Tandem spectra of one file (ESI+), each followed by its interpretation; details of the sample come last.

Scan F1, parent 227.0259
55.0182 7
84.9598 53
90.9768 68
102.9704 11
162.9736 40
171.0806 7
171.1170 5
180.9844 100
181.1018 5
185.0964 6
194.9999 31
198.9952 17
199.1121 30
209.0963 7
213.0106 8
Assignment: Reads as inorganic or metal-containing ion. RT 1503 s.

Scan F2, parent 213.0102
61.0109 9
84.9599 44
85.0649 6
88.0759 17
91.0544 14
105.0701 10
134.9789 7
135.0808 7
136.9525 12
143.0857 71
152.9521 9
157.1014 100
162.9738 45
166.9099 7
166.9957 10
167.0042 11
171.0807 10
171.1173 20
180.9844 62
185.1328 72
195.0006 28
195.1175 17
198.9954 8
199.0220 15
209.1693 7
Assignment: Reads as inorganic or metal-containing ion. This scan alone may not settle the call. RT 1503 s.

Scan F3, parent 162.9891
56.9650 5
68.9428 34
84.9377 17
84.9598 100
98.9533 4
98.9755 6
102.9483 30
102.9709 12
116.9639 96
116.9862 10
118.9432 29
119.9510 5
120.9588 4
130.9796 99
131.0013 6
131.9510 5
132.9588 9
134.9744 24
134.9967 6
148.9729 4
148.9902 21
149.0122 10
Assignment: Reads as inorganic or metal-containing ion. RT 1503 s.

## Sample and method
MS platform: Q Exactive HF
Sample metadata: setting: river, Luxembourg monitoring; method: LC-HRMS Q Exactive HF, positive mode; extract: solid-phase extraction (HLB disk), acetonitrile/water 10:90; material: river surface water
Data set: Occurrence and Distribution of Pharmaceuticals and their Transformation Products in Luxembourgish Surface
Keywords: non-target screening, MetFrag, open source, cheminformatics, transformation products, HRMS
